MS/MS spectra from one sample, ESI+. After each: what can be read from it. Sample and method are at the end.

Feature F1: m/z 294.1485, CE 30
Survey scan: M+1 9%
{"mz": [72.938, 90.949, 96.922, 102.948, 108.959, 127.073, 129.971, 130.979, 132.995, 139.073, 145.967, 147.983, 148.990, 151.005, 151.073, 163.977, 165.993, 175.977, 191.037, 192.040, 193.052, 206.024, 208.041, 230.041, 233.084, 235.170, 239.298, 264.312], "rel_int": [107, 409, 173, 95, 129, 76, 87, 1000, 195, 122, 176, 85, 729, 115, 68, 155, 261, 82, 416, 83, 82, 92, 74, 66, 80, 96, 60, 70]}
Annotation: Probably not a sample metabolite as such: iron adduct ion, FeC12H30O4+. (p = 0.83). RT = 44.1 min

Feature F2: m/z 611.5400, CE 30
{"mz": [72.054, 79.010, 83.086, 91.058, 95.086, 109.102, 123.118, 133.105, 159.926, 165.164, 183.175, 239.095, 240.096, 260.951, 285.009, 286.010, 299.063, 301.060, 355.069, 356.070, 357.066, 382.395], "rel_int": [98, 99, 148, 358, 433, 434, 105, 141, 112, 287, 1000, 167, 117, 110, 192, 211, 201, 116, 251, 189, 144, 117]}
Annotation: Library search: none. No confident formula. The spectrum may be mixed. RT = 44.0 min

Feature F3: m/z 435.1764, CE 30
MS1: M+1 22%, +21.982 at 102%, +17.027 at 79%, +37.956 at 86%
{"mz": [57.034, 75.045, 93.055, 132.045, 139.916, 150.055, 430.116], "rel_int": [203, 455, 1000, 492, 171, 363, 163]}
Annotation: Ion formula probably C21H27N2O8+. (p = 0.63). RT = 43.8 min.
Chance of each structure for C21H26N2O8 [M+H]+: O=C(Nc1ccc(Cc2ccc(NC(=O)OCC(O)CO)cc2)cc1)OCC(O)CO (in silico) 0.18 | not listed 0.82
Peak formulas, by exact mass: 57.034: C3H5O+ | 75.045: C3H7O2+ | 93.055: C3H9O3+ | 132.045: C8H6NO+ | 150.055: C8H8NO2+

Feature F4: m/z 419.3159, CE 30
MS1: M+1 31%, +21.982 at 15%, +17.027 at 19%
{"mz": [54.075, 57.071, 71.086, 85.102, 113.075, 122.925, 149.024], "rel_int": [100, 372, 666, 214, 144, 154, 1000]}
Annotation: Likely formula C26H42O4 ([M+H]+, ion C26H43O4+). Class: Benzene and substituted derivatives. (p = 0.97). RT = 43.8 min.
Chance of each structure for C26H42O4 [M+H]+: Diisononyl phthalate, CC(C)CCCCCCOC(=O)c1ccccc1C(=O)OCCCCCCC(C)C 0.30 | Bis(3,5,5-trimethylhexyl) phthalate, CC(CCOC(=O)c1ccccc1C(=O)OCCC(C)CC(C)(C)C)CC(C)(C)C 0.05 | bis(2,4-dimethylheptyl) benzene-1,2-dicarboxylate, CCCC(C)CC(C)COC(=O)c1ccccc1C(=O)OCC(C)CC(C)CCC 0.03 | not listed 0.62
Peak formulas, by exact mass: 57.071: C4H9+ | 71.086: C5H11+ | 85.102: C6H13+ | 149.024: C8H5O3+

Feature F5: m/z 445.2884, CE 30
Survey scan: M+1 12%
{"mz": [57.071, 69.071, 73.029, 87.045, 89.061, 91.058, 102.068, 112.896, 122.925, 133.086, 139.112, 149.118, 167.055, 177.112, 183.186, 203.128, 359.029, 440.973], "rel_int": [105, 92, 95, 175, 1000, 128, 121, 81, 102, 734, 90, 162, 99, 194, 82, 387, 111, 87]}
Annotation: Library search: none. No confident formula. RT = 44.0 min

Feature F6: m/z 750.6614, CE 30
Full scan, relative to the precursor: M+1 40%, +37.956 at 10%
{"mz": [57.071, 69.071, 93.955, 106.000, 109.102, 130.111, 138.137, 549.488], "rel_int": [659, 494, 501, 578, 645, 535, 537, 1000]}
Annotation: Ion formula C46H88NO6+; adduct and structure open. This scan alone may not settle the call. RT = 43.7 min

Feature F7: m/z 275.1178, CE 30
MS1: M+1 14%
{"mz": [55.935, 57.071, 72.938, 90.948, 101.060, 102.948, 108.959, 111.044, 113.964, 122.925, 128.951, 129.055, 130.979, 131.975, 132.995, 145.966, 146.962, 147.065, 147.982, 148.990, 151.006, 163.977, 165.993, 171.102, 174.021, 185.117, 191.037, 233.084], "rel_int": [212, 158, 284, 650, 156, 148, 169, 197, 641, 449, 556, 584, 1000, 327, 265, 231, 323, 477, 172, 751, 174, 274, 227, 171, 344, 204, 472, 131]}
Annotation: Probably not a sample metabolite as such: iron adduct ion, FeC11H25NO3+. (p = 0.91). RT = 43.6 min

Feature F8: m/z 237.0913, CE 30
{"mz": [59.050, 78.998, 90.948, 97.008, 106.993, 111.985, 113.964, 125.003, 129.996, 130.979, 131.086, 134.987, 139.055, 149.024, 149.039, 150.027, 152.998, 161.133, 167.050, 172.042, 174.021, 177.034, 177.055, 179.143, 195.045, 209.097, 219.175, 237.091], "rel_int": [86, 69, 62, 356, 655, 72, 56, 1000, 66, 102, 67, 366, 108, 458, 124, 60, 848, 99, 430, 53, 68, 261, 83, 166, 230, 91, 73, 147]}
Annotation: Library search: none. No confident formula. The spectrum may be mixed. RT = 43.9 min

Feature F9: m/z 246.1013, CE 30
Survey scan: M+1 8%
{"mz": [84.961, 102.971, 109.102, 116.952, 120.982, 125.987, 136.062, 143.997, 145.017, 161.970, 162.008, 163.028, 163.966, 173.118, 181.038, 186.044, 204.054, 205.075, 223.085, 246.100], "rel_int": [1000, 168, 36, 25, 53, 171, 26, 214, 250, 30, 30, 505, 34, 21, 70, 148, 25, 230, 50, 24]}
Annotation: Probably not a sample metabolite as such: calcium adduct ion, CaC9H20NO4+. (p = 0.85). RT = 43.7 min

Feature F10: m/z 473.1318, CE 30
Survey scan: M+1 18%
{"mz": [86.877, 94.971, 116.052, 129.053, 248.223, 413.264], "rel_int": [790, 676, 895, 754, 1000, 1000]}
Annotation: Ion formula probably C21H26KN2O8+. This ion alone may not settle the call. Much of the strong signal is not assigned to this ion. RT = 44.1 min

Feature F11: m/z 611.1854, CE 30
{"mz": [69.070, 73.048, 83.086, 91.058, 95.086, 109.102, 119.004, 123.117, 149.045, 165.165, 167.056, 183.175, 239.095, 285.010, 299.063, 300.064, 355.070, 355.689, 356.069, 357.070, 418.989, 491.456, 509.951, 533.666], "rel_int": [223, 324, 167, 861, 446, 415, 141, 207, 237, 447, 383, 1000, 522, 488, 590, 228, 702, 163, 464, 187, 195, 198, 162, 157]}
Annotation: Likely siloxane background ion. (p = 0.95). RT = 44.0 min

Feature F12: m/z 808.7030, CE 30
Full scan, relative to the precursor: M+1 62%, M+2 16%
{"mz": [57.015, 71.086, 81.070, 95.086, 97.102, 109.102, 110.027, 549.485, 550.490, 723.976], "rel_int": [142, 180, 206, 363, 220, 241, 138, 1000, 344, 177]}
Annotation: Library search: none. No confident formula. RT = 43.6 min

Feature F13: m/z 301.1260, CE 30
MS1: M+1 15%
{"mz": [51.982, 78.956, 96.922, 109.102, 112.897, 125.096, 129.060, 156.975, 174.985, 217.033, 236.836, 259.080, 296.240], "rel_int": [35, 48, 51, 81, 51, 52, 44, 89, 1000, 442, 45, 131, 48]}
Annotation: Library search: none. Formula candidates: C12H22NaO7+ (score 0.45, explains 59%); C18H21O2S+ (score 0.22, explains 52%). Mass differences fit C3H6 to 259.080. RT = 44.1 min

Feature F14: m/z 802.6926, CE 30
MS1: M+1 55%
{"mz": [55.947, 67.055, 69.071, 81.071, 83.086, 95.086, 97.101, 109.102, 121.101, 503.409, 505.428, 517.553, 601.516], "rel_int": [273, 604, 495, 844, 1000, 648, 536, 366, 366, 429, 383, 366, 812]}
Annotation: Likely formula C50H88O6 ([M+NH4]+, ion C50H92NO6+). (p = 0.89). RT = 44.0 min.
Peak formulas, by exact mass: 67.055: C5H7+ | 69.071: C5H9+ | 81.071: C6H9+ | 83.086: C6H11+ | 95.086: C7H11+ | 97.101: C7H13+ | 109.102: C8H13+ | 121.101: C9H13+

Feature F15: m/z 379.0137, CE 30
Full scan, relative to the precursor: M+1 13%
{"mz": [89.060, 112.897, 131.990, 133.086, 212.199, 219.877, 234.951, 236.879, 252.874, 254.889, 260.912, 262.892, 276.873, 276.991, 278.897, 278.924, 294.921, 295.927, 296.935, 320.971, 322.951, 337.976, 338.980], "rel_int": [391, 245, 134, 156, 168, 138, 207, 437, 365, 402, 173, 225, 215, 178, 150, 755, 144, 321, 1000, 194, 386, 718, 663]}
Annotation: Likely inorganic or metal-containing ion. (p = 0.80). RT = 43.8 min

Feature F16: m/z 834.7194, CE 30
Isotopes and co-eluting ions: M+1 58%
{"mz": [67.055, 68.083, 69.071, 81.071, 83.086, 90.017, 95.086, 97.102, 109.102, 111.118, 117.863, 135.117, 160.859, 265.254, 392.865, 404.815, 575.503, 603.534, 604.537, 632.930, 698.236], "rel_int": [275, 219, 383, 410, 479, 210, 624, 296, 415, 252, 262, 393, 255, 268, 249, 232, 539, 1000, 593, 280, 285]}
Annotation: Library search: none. No confident formula. RT = 43.8 min

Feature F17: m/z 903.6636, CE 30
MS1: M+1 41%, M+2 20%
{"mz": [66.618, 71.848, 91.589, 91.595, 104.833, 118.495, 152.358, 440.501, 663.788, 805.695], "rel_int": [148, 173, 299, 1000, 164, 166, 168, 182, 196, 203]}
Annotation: Ion formula C59H92KO4+; adduct and structure open. This ion alone may not settle the call. Much of the strong signal is not assigned to this ion. RT = 43.7 min

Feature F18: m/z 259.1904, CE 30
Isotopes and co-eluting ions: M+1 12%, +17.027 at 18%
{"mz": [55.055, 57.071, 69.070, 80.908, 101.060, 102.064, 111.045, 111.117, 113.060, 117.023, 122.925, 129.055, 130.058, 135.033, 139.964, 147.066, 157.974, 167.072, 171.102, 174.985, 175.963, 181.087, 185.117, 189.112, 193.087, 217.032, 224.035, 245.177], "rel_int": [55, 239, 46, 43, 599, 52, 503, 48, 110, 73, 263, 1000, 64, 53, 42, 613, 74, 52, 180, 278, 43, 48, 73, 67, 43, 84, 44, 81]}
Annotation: [M+H]+ of C14H26O4; best candidate, uncertain: dibutyladipate, CCCCOC(=O)CCCCC(=O)OCCCC. Class: Fatty Acyls. (p = 0.54). RT = 43.8 min.
Chance of each structure for C14H26O4 [M+H]+: dibutyladipate, CCCCOC(=O)CCCCC(=O)OCCCC 0.54 | Diisobutyl adipate, CC(C)COC(=O)CCCCC(=O)OCC(C)C 0.19 | not listed 0.27
Peak formulas, by exact mass: 55.055: C4H7+ | 57.071: C4H9+ | 69.070: C5H9+ (C9H18O4 lost) | 101.060: C5H9O2+ (C9H18O2 lost) | 111.045: C6H7O2+ (C8H20O2 lost) | 111.117: C8H15+ (C6H12O4 lost) | 113.060: C6H9O2+ (C8H18O2 lost) | 129.055: C6H9O3+ (C8H18O lost) | 147.066: C6H11O4+ (C8H16 lost) | 171.102: C9H15O3+ (C5H12O lost) | 185.117: C10H17O3+ (C4H10O lost) | 189.112: C9H17O4+ (C5H10 lost)

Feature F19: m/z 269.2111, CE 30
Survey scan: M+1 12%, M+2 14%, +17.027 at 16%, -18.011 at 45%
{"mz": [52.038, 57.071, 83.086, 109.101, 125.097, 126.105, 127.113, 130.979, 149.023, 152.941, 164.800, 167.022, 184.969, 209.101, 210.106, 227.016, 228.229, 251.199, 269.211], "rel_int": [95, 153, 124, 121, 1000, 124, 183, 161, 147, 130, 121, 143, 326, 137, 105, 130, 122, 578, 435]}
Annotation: Ion formula C16H29O3+; adduct and structure open. This ion alone may not settle the call. RT = 43.9 min

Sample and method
Species named by the depositors: Reticulitermes speratus
Mass spectrometer: Q Exactive
Sample metadata: organism: Reticulitermes speratus; isolate: WMC_MT548; tissue: Worker midgut content
Accession: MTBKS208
